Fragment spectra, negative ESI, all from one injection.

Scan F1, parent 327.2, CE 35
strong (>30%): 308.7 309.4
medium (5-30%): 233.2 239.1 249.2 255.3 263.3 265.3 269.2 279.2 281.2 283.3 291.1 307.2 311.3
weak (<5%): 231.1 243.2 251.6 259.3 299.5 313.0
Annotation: Ion formula probably C18H31O5-. The call may need more than this one scan. Eluted at 67.3 min.

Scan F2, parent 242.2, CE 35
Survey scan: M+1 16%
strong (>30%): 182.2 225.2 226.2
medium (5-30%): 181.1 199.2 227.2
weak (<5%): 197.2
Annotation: Ion formula probably C13H24NO3-. The call may need more than this one scan. Eluted at 62.8 min.

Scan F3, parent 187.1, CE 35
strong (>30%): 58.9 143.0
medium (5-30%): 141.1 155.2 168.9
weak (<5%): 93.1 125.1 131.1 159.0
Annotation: Ion formula probably C10H19O3-. The call may need more than this one scan. Eluted at 67.2 min.

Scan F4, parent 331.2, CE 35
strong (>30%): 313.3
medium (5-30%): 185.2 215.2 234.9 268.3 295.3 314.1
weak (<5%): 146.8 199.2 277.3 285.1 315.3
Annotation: Ion formula probably C18H35O5-. The call may need more than this one scan. Eluted at 71.1 min.

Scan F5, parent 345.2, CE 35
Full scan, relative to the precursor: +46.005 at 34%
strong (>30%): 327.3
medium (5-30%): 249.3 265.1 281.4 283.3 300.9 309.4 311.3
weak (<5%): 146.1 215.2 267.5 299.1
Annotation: Ion formula probably C18H33O6-. The call may need more than this one scan. Eluted at 71.6 min.

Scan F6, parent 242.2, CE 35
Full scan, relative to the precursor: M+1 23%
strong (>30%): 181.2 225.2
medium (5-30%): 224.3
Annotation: Ion formula probably C13H24NO3-. The call may need more than this one scan. Eluted at 62.5 min.

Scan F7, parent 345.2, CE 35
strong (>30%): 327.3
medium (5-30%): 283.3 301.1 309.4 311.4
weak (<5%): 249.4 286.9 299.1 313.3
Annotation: Ion formula probably C18H33O6-. The call may need more than this one scan. Eluted at 70.3 min.

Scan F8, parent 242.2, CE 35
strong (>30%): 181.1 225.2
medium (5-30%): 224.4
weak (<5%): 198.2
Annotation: Ion formula probably C13H24NO3-. The call may need more than this one scan. Eluted at 63.0 min.

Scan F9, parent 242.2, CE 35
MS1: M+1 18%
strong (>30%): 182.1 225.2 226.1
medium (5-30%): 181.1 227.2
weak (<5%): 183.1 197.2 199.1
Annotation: Ion formula probably C13H24NO3-. The call may need more than this one scan. Eluted at 62.7 min.

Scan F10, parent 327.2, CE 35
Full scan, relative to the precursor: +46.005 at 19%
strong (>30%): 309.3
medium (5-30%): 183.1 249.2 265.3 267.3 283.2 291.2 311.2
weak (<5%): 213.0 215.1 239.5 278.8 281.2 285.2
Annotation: Ion formula probably C18H31O5-. The call may need more than this one scan. Eluted at 71.8 min.

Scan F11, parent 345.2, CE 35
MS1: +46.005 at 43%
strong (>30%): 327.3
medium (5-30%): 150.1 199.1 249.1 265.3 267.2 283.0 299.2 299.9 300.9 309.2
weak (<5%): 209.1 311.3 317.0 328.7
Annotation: Ion formula probably C18H33O6-. The call may need more than this one scan. Eluted at 71.8 min.

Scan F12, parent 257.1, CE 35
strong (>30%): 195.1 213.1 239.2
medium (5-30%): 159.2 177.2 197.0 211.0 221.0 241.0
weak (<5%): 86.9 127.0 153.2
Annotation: Ion formula probably C13H21O5-. The call may need more than this one scan. Eluted at 54.5 min.

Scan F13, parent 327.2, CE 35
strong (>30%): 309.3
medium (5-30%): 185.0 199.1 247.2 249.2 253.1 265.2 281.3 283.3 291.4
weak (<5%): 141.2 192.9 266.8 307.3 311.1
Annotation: Ion formula probably C18H31O5-. The call may need more than this one scan. Eluted at 71.1 min.

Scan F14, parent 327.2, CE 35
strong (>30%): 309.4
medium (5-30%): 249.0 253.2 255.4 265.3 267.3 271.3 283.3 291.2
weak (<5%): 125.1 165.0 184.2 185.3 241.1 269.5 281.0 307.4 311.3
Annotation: Ion formula probably C18H31O5-. The call may need more than this one scan. Eluted at 71.9 min.

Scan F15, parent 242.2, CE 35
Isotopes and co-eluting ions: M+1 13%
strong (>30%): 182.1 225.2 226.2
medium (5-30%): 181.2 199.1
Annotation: Ion formula probably C13H24NO3-. The call may need more than this one scan. Eluted at 62.7 min.

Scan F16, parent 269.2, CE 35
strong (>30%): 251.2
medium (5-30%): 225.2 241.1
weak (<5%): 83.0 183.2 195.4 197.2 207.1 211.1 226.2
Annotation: Ion formula probably C15H25O4-. The call may need more than this one scan. Eluted at 69.7 min.

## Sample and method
MS platform: LTQ-FT (Thermo Fisher Scientific)
Run details: blank or medium control
Title: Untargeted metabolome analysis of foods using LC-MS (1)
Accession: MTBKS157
